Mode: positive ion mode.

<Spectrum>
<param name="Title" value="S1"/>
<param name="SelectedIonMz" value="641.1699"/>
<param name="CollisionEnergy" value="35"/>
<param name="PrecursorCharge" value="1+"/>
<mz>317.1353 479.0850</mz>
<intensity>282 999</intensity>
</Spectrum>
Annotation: The ion is C28H33O17+. This scan alone may not settle the call. Retention time: 36.2 min.

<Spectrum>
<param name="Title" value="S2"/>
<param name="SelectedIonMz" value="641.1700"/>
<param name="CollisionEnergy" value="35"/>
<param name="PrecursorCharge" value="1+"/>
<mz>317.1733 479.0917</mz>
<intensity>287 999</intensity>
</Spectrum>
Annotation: The ion is C28H33O17+. This scan alone may not settle the call. Much of the strong signal is not assigned to this ion. Retention time: 36.2 min.

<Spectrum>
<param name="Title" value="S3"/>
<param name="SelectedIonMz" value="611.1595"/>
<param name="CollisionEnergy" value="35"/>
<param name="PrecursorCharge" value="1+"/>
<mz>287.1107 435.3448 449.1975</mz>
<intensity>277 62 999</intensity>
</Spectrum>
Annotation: The ion is C27H31O16+. This scan alone may not settle the call. Much of the strong signal is not assigned to this ion. Retention time: 36.2 min.

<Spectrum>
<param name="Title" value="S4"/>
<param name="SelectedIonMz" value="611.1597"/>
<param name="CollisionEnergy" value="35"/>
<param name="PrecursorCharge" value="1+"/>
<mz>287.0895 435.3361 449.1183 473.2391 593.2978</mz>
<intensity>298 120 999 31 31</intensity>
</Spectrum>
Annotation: The ion is C27H31O16+. This scan alone may not settle the call. Much of the strong signal is not assigned to this ion. Retention time: 36.2 min.

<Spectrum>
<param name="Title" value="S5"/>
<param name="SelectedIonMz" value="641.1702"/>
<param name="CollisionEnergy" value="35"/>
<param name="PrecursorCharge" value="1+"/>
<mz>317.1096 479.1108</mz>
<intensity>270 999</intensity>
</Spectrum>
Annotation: Best ion formula, uncertain: C28H33O17+. This scan alone may not settle the call. Much of the strong signal is not assigned to this ion. Retention time: 36.3 min.

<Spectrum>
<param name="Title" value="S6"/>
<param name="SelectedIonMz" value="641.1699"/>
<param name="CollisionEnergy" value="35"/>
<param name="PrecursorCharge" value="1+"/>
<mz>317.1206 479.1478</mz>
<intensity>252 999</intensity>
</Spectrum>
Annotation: The ion is C28H33O17+. This scan alone may not settle the call. Much of the strong signal is not assigned to this ion. Retention time: 36.4 min.

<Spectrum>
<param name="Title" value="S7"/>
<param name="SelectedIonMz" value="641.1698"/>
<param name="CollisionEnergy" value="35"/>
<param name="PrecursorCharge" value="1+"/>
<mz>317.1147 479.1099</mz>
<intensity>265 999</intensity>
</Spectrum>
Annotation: Best ion formula, uncertain: C28H33O17+. This scan alone may not settle the call. Much of the strong signal is not assigned to this ion. Retention time: 36.4 min.

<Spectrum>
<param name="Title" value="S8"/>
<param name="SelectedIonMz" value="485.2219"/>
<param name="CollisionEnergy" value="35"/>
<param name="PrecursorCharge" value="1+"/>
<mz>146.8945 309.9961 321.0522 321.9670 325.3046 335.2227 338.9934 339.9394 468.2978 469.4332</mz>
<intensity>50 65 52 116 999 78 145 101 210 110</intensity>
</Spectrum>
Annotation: No annotation. Retention time: 36.4 min.

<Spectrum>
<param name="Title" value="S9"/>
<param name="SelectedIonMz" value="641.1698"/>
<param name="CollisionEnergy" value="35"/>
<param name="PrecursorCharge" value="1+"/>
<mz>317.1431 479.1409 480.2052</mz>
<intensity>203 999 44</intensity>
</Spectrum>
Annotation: The ion is C28H33O17+. This scan alone may not settle the call. (p = 0.90). Retention time: 36.4 min.
Peak assignments: 479.1409 = C19H27O14+
Ranked candidates for C28H33O17 [M]+: 0.24 Petunidin 3,5-O-diglucoside, COc1cc(-c2[o+]c3cc(O)cc(OC4OC(CO)C(O)C(O)C4O)c3cc2OC2OC(CO)C(O)C(O)C2O)cc(O)c1O; 0.03 COc1cc(-c2[o+]c3cc(OC4OC(CO)C(O)C(O)C4O)cc(O)c3cc2OC2OC(CO)C(O)C(O)C2O)cc(O)c1O; 0.73 other

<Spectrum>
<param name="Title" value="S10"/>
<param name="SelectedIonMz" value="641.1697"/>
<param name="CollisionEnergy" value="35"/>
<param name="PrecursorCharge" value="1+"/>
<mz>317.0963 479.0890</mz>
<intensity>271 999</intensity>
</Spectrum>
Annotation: Best ion formula, uncertain: C28H33O17+. This scan alone may not settle the call. Much of the strong signal is not assigned to this ion. Retention time: 36.4 min.

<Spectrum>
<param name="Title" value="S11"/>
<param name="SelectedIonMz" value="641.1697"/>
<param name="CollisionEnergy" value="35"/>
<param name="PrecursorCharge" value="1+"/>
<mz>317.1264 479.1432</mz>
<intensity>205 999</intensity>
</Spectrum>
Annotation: Best ion formula, uncertain: C28H33O17+. This scan alone may not settle the call. Retention time: 36.4 min.

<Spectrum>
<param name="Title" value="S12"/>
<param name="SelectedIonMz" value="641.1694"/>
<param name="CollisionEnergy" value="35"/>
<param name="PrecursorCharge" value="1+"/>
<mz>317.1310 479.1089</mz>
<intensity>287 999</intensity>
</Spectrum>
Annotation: Best ion formula, uncertain: C28H33O17+. This scan alone may not settle the call. Much of the strong signal is not assigned to this ion. Retention time: 36.4 min.

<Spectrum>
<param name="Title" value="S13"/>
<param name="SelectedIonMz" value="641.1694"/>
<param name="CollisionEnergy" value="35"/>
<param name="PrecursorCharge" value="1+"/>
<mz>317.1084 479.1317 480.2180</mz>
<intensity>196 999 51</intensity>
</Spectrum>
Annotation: The ion is C28H33O17+. This scan alone may not settle the call. (p = 0.90). Retention time: 36.5 min.
Peak assignments: 317.1084 = C10H21O11+; 479.1317 = C26H23O9+
Ranked candidates for C28H33O17 [M]+: 0.24 Petunidin 3,5-O-diglucoside, COc1cc(-c2[o+]c3cc(O)cc(OC4OC(CO)C(O)C(O)C4O)c3cc2OC2OC(CO)C(O)C(O)C2O)cc(O)c1O; 0.03 COc1cc(-c2[o+]c3cc(OC4OC(CO)C(O)C(O)C4O)cc(O)c3cc2OC2OC(CO)C(O)C(O)C2O)cc(O)c1O; 0.73 other

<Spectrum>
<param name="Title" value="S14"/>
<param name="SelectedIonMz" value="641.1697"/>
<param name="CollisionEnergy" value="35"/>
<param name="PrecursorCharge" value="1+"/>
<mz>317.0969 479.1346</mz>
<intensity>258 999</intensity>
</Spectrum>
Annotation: The ion is C28H33O17+. This scan alone may not settle the call. (p = 0.90). Retention time: 36.5 min.
Peak assignments: 317.0969 = C24H13O+; 479.1346 = C26H23O9+
Ranked candidates for C28H33O17 [M]+: 0.24 Petunidin 3,5-O-diglucoside, COc1cc(-c2[o+]c3cc(O)cc(OC4OC(CO)C(O)C(O)C4O)c3cc2OC2OC(CO)C(O)C(O)C2O)cc(O)c1O; 0.03 COc1cc(-c2[o+]c3cc(OC4OC(CO)C(O)C(O)C4O)cc(O)c3cc2OC2OC(CO)C(O)C(O)C2O)cc(O)c1O; 0.73 other

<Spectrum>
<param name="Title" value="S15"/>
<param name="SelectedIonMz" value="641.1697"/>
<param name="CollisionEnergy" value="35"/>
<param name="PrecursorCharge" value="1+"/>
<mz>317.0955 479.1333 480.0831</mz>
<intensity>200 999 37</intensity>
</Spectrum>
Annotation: The ion is C28H33O17+. This scan alone may not settle the call. (p = 0.90). Retention time: 36.5 min.
Peak assignments: 317.0955 = C24H13O+; 479.1333 = C26H23O9+
Ranked candidates for C28H33O17 [M]+: 0.24 Petunidin 3,5-O-diglucoside, COc1cc(-c2[o+]c3cc(O)cc(OC4OC(CO)C(O)C(O)C4O)c3cc2OC2OC(CO)C(O)C(O)C2O)cc(O)c1O; 0.03 COc1cc(-c2[o+]c3cc(OC4OC(CO)C(O)C(O)C4O)cc(O)c3cc2OC2OC(CO)C(O)C(O)C2O)cc(O)c1O; 0.73 other

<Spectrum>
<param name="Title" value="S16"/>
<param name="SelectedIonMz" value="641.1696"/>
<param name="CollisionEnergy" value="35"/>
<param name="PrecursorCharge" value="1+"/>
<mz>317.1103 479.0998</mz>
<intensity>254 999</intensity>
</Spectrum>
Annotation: Best ion formula, uncertain: C28H33O17+. This scan alone may not settle the call. Retention time: 36.5 min.

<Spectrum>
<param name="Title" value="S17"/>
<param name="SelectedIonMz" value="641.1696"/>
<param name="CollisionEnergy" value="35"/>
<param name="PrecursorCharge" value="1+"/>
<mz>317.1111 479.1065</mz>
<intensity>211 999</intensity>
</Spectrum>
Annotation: Best ion formula, uncertain: C28H33O17+. This scan alone may not settle the call. Retention time: 36.5 min.

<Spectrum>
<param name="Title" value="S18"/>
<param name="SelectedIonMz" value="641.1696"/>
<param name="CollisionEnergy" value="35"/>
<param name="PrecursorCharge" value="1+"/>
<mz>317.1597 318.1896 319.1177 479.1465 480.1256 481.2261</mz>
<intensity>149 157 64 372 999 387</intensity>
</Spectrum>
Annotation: Best ion formula, uncertain: C28H33O17+. This scan alone may not settle the call. (p = 0.90). Retention time: 36.5 min.
Peak assignments: 317.1597 = C15H25O7+; 319.1177 = C17H19O6+; 480.1256 = C22H24O12+•
Ranked candidates for C28H33O17 [M]+: 0.24 Petunidin 3,5-O-diglucoside, COc1cc(-c2[o+]c3cc(O)cc(OC4OC(CO)C(O)C(O)C4O)c3cc2OC2OC(CO)C(O)C(O)C2O)cc(O)c1O; 0.04 COc1cc(-c2[o+]c3cc(OC4OC(CO)C(O)C(O)C4O)cc(O)c3cc2OC2OC(CO)C(O)C(O)C2O)cc(O)c1O; 0.72 other

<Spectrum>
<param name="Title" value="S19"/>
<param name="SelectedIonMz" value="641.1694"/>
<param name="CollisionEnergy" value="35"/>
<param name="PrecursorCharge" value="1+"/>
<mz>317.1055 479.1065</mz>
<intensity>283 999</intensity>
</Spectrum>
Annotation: Best ion formula, uncertain: C28H33O17+. This scan alone may not settle the call. Retention time: 36.5 min.

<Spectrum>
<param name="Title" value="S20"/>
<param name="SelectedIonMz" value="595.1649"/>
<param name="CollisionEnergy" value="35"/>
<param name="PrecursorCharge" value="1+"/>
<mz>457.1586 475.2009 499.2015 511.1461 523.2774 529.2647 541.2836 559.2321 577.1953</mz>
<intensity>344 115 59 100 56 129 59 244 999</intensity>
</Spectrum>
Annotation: Best ion formula, uncertain: C27H31O15+. This scan alone may not settle the call. Much of the strong signal is not assigned to this ion. Retention time: 36.5 min.

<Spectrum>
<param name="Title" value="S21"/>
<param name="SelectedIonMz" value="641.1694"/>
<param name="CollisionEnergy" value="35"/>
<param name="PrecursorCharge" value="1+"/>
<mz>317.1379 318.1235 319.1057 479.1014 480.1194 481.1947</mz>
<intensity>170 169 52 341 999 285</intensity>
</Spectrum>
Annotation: Best ion formula, uncertain: C28H33O17+. This scan alone may not settle the call. Much of the strong signal is not assigned to this ion. Retention time: 36.6 min.

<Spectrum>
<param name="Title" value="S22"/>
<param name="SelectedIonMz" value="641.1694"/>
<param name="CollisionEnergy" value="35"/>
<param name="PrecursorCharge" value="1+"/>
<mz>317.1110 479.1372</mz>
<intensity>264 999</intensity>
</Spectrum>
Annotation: Best ion formula, uncertain: C28H33O17+. This scan alone may not settle the call. Retention time: 36.6 min.

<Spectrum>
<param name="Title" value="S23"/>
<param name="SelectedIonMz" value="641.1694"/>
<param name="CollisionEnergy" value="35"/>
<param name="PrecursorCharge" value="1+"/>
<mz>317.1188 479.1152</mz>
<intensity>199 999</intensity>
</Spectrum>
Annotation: Best ion formula, uncertain: C28H33O17+. This scan alone may not settle the call. Retention time: 36.6 min.

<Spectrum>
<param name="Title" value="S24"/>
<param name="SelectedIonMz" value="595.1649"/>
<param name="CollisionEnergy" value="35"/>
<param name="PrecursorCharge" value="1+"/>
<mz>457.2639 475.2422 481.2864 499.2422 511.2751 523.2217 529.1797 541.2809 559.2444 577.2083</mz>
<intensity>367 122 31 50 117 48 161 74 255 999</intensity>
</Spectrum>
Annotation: Best ion formula, uncertain: C27H31O15+. Much of the strong signal is not assigned to this ion. Retention time: 36.6 min.

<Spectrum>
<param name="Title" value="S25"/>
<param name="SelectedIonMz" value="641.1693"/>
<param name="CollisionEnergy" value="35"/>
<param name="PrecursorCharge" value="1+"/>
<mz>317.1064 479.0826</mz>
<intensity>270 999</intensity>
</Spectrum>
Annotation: Best ion formula, uncertain: C28H33O17+. This scan alone may not settle the call. (p = 0.80). Retention time: 36.6 min.
Peak assignments: 479.0826 = C21H19O13+
Ranked candidates for C28H33O17 [M]+: 0.11 Petunidin 3,5-O-diglucoside, COc1cc(-c2[o+]c3cc(O)cc(OC4OC(CO)C(O)C(O)C4O)c3cc2OC2OC(CO)C(O)C(O)C2O)cc(O)c1O; 0.89 other

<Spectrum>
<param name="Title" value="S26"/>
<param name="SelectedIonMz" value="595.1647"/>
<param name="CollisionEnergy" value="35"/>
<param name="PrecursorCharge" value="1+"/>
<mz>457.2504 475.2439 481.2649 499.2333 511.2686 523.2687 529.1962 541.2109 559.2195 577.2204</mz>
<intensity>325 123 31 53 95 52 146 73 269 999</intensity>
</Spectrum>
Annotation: Best ion formula, uncertain: C27H31O15+. This scan alone may not settle the call. Much of the strong signal is not assigned to this ion. Retention time: 36.6 min.

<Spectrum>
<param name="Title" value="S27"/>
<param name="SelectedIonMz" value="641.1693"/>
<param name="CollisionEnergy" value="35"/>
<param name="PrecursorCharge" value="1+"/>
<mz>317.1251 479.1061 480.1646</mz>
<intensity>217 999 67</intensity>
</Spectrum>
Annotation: Best ion formula, uncertain: C28H33O17+. This scan alone may not settle the call. Retention time: 36.6 min.

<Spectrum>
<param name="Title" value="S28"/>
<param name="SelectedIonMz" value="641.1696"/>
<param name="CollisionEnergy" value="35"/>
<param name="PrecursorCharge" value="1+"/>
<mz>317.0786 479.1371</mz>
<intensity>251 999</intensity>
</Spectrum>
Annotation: The ion is C28H33O17+. This scan alone may not settle the call. Retention time: 36.6 min.

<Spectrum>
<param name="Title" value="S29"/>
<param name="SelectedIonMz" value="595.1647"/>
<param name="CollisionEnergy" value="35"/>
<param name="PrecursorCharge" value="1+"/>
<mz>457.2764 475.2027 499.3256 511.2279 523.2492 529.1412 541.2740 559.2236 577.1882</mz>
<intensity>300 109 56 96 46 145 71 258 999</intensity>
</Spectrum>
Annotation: Best ion formula, uncertain: C27H31O15+. This scan alone may not settle the call. Much of the strong signal is not assigned to this ion. Retention time: 36.6 min.

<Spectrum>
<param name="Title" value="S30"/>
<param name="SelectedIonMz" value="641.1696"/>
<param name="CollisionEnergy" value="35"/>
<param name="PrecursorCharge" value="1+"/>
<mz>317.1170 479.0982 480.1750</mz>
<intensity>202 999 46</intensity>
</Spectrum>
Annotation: The ion is C28H33O17+. This scan alone may not settle the call. (p = 0.91). Retention time: 36.6 min.
Peak assignments: 317.1170 = C21H17O3+; 479.0982 = C25H19O10+
Ranked candidates for C28H33O17 [M]+: 0.23 Petunidin 3,5-O-diglucoside, COc1cc(-c2[o+]c3cc(O)cc(OC4OC(CO)C(O)C(O)C4O)c3cc2OC2OC(CO)C(O)C(O)C2O)cc(O)c1O; 0.04 COc1cc(-c2[o+]c3cc(OC4OC(CO)C(O)C(O)C4O)cc(O)c3cc2OC2OC(CO)C(O)C(O)C2O)cc(O)c1O; 0.73 other

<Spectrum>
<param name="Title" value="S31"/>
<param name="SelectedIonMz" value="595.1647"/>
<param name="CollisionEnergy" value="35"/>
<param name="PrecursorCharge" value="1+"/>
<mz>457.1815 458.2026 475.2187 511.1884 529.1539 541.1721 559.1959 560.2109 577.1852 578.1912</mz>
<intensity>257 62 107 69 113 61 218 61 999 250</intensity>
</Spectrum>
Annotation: Best ion formula, uncertain: C27H31O15+. This scan alone may not settle the call. Much of the strong signal is not assigned to this ion. Retention time: 36.6 min.

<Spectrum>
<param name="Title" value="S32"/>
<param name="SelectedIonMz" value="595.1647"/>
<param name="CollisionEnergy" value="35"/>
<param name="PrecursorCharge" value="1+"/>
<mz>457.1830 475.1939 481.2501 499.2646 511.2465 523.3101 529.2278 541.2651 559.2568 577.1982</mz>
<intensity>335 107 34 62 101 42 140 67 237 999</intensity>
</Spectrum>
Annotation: Best ion formula, uncertain: C27H31O15+. This scan alone may not settle the call. Much of the strong signal is not assigned to this ion. Retention time: 36.6 min.

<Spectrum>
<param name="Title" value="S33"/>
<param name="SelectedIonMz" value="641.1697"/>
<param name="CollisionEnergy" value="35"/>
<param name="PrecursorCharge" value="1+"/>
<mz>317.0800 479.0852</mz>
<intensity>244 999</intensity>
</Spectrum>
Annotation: The ion is C28H33O17+. This scan alone may not settle the call. Retention time: 36.6 min.

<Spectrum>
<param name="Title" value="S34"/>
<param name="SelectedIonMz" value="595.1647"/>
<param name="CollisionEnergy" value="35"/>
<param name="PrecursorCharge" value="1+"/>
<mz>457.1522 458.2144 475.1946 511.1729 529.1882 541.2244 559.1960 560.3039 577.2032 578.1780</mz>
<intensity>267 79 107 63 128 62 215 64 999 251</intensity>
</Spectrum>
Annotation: Best ion formula, uncertain: C27H31O15+. This scan alone may not settle the call. Much of the strong signal is not assigned to this ion. Retention time: 36.7 min.

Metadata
Listed for the study as a whole: Petroselinum crispum, blank sample
Instrument: LTQ-FT (Thermo Fisher Scientific)
Sample metadata: treatment: cultivation shelf grown, 34S labeled; tissue: shoot; cultivar: Paramount
Study: LC-MS analysis of parsley
Accession: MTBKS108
